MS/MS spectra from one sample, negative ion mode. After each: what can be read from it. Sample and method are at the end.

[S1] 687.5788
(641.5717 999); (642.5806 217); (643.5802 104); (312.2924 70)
Likely inorganic or metal-containing ion. Observed at 9.5 min.

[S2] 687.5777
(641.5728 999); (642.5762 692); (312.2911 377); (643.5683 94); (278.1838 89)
Likely inorganic or metal-containing ion. Observed at 9.6 min.

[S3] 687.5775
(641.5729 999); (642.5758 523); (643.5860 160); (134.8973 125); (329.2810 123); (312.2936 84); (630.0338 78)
Likely inorganic or metal-containing ion. Observed at 9.6 min.

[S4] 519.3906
(473.3859 999) C27H53O6- loss of CH2O2; (474.3892 279); (466.2473 91); (189.0591 88)
Tentative composition C28H55O8-. Observed at 9.6 min.

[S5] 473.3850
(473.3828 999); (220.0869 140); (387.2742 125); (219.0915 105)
Tentative composition C27H53O6-. Another ion of the same compound would help confirm this. Observed at 9.6 min.

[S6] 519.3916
(473.3833 999) C27H53O6- loss of CH2O2; (474.3884 681); (475.3985 144); (219.0894 141)
Tentative composition C28H55O8-. Observed at 9.7 min.

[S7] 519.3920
(473.3843 999) C27H53O6- loss of CH2O2; (474.3763 302); (474.3924 286); (475.3837 245)
Tentative composition C28H55O8-. Observed at 9.7 min.

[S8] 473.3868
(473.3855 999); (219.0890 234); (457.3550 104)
Tentative composition C27H53O6-. Another ion of the same compound would help confirm this. Observed at 9.8 min.

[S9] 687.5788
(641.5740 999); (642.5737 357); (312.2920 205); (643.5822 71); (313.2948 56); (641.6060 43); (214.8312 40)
Likely inorganic or metal-containing ion. Observed at 9.8 min.

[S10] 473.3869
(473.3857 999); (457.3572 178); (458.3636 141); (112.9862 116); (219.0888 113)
Tentative composition C27H53O6-. Another ion of the same compound would help confirm this. Observed at 9.8 min.

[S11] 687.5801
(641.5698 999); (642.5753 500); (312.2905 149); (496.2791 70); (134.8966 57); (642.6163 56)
Tentative composition C40H79O8-. This scan alone may not settle the call. Observed at 9.9 min.

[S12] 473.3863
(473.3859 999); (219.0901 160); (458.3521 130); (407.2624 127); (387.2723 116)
Tentative composition C27H53O6-. Another ion of the same compound would help confirm this. Observed at 9.9 min.

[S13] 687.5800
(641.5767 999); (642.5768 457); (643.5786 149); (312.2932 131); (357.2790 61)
Likely inorganic or metal-containing ion. Observed at 9.9 min.

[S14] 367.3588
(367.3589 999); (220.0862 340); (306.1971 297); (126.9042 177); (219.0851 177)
Tentative composition C24H47O2-. This scan alone may not settle the call. Observed at 9.9 min.

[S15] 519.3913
(473.3836 999) C27H53O6- loss of CH2O2; (474.3865 330); (475.3835 125); (467.2373 84); (473.3419 68)
The ion is C28H55O8-. This scan alone may not settle the call. Observed at 9.9 min.

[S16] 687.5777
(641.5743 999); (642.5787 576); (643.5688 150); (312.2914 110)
Likely inorganic or metal-containing ion. Observed at 9.9 min.

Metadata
MS platform: Bruker timsTOF
Run type: blank
Title: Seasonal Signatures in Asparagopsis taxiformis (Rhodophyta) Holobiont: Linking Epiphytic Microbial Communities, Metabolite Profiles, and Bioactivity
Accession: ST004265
